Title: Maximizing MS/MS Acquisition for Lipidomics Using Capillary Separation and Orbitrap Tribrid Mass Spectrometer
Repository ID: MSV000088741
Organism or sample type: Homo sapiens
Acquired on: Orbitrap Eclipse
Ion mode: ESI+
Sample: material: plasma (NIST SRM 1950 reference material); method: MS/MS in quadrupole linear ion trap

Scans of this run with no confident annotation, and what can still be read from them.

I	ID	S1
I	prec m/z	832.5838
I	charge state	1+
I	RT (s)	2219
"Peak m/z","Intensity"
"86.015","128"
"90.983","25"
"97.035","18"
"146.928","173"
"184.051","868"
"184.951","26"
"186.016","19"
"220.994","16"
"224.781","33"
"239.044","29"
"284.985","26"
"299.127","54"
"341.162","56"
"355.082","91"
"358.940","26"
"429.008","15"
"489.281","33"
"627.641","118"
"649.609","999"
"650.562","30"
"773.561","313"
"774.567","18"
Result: Tentative composition C46H84NNaO8P+. A better scan would help confirm this.

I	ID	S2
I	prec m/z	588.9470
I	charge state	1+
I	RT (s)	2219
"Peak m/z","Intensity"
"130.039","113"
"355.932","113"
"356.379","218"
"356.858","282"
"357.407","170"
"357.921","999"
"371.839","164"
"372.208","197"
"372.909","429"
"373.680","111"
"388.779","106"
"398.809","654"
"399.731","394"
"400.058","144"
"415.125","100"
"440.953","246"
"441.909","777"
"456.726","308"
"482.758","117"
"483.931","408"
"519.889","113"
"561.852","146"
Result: Reads as inorganic or metal-containing ion.

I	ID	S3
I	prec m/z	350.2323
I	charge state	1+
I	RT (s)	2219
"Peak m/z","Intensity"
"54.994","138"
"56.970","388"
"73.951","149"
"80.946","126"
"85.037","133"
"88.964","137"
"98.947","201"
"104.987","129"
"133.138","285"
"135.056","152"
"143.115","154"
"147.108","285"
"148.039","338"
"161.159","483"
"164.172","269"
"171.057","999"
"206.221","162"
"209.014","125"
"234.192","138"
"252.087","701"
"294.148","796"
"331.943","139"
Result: Tentative composition C20H32NO4+. Some main peaks are unassigned, so the spectrum may be mixed.

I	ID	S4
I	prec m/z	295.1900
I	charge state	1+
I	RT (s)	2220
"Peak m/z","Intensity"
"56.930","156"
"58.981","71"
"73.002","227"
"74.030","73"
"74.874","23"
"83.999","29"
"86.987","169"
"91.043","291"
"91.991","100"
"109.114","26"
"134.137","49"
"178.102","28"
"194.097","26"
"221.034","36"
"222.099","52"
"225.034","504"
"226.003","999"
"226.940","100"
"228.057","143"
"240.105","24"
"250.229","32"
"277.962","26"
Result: Reads as siloxane background ion. A better scan would help confirm this.

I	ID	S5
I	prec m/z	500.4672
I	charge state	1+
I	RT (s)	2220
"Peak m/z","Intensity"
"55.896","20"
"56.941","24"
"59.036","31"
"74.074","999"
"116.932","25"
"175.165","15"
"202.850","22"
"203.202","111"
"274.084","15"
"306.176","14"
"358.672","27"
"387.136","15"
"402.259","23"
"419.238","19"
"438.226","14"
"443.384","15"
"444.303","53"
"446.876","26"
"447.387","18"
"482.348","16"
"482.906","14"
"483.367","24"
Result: Tentative composition C30H62NO4+.

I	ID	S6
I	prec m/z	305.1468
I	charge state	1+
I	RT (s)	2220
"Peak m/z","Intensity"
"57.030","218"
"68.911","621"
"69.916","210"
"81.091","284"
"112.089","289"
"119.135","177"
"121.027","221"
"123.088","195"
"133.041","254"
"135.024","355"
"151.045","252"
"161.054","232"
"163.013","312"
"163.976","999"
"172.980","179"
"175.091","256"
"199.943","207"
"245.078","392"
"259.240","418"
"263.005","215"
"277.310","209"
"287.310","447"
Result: Tentative composition C14H22N2NaO4+. Another ion of the same compound would help confirm this.

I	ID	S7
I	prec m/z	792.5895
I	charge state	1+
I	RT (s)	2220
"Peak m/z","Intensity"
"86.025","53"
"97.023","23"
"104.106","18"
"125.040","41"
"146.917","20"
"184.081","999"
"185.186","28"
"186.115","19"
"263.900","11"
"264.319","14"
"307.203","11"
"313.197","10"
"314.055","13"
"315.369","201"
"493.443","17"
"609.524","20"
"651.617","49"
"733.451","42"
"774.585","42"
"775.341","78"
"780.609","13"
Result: The ion is C46H83NO7P+. A better scan would help confirm this.

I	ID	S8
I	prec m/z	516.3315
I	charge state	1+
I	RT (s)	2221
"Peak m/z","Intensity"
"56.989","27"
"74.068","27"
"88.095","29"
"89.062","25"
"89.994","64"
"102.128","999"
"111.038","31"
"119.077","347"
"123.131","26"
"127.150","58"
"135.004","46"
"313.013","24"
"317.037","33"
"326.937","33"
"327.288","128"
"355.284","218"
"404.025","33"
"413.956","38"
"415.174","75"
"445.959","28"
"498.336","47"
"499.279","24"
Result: Tentative composition C30H46NO6+.
Peaks:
- 102.128 C6H16N+
- 327.288 C20H39O3+
- 355.284 C21H39O4+

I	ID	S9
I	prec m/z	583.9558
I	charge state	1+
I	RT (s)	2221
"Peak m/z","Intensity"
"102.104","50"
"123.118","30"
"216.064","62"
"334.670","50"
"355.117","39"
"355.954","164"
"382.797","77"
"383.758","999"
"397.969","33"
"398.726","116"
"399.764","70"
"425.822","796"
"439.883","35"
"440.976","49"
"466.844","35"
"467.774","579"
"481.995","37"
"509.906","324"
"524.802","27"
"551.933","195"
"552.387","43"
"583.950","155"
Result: Reads as inorganic or metal-containing ion.

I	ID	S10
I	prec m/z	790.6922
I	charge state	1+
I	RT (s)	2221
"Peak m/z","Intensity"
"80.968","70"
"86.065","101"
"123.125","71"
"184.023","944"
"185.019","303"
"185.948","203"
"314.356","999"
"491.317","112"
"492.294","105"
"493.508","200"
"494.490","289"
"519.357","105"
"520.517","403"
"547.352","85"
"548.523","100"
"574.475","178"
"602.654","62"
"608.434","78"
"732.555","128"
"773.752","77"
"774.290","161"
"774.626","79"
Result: Tentative composition C49H92NO6+. Some main peaks are unassigned, so the spectrum may be mixed.

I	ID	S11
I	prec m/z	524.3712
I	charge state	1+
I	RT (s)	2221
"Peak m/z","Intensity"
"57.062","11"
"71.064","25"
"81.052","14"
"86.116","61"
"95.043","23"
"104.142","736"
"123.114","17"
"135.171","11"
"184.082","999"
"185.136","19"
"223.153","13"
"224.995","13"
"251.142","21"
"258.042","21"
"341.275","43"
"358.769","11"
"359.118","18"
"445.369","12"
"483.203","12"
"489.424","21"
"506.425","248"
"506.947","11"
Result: Tentative composition C26H55NO7P+. A better scan would help confirm this.

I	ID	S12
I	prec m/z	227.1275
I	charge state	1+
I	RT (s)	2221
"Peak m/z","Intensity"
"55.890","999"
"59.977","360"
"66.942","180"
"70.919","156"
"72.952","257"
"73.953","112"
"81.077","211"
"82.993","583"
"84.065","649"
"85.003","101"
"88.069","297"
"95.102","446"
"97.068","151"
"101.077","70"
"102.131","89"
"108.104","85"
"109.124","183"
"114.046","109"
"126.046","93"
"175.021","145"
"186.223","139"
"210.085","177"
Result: The ion is C12H19O4+. A better scan would help confirm this. Some main peaks are unassigned, so the spectrum may be mixed.

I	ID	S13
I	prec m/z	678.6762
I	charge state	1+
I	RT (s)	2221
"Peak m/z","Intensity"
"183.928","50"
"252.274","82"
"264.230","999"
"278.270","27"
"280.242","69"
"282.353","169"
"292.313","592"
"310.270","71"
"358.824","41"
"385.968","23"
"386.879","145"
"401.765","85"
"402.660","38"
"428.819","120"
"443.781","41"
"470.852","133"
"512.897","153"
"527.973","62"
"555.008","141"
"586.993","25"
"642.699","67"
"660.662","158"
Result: Tentative composition C44H88NO3+.

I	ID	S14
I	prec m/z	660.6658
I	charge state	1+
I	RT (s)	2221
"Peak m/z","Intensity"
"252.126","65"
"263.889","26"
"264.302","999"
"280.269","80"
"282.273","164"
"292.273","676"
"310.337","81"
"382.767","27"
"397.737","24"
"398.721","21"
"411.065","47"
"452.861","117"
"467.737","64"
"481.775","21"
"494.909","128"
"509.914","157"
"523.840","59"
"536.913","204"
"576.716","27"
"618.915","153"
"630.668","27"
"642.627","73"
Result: Tentative composition C44H86NO2+. Some main peaks are unassigned, so the spectrum may be mixed.

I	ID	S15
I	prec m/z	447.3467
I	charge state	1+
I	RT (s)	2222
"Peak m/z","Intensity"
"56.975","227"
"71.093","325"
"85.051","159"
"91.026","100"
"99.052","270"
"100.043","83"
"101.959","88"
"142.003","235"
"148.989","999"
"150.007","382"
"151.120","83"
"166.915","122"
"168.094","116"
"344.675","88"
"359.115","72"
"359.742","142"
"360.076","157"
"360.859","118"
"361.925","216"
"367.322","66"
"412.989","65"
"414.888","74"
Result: Tentative composition C28H47O4+. A better scan would help confirm this. Some main peaks are unassigned, so the spectrum may be mixed.

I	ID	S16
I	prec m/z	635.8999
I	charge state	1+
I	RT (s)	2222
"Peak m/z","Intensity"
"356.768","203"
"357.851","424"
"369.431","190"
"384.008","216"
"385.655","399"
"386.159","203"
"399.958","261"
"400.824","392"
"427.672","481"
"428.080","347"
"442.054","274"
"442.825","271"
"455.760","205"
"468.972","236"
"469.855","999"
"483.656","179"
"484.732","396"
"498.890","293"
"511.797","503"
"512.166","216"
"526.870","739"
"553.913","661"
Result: Reads as inorganic or metal-containing ion.

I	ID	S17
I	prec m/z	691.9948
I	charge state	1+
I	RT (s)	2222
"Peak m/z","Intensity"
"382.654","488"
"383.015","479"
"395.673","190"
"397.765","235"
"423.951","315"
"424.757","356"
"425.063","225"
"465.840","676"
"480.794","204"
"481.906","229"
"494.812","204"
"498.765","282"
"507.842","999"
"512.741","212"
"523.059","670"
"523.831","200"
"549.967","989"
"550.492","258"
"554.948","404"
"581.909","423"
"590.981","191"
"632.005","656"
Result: Reads as inorganic or metal-containing ion.

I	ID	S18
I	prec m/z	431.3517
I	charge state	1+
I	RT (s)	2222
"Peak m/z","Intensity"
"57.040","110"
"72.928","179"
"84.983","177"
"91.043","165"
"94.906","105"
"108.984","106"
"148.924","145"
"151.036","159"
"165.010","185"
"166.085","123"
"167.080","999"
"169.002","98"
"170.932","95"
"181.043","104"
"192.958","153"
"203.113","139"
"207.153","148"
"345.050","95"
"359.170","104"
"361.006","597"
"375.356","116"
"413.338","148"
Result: Tentative composition C28H47O3+. Some main peaks are unassigned, so the spectrum may be mixed.

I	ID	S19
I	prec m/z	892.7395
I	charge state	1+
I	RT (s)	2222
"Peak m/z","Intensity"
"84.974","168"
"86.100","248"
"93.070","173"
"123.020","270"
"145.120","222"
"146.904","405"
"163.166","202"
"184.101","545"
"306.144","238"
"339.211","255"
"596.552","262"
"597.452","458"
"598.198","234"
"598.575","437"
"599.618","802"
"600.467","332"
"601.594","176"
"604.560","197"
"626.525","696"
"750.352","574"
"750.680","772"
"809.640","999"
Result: Tentative composition C57H98NO6+. Some main peaks are unassigned, so the spectrum may be mixed.

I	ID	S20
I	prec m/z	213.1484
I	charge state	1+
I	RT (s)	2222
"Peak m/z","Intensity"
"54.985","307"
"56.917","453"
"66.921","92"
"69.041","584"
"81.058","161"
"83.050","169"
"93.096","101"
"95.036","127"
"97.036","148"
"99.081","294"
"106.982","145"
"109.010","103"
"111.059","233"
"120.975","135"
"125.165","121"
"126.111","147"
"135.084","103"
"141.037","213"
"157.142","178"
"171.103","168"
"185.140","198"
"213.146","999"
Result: Not annotated.

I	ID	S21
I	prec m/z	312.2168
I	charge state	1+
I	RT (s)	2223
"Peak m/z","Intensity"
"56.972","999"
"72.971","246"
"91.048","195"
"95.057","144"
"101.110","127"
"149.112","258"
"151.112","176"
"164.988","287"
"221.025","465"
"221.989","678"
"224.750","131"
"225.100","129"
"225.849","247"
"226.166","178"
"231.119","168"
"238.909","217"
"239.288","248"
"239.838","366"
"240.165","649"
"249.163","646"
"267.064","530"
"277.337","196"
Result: Tentative composition C17H30NO4+. Some main peaks are unassigned, so the spectrum may be mixed.

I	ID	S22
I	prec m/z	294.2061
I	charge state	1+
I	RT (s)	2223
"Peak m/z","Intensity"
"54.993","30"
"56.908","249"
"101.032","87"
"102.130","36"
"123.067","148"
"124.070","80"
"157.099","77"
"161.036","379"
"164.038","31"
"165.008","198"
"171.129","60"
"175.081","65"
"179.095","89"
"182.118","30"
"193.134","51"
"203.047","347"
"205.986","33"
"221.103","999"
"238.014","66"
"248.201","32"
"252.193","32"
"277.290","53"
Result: Tentative composition C17H28NO3+.
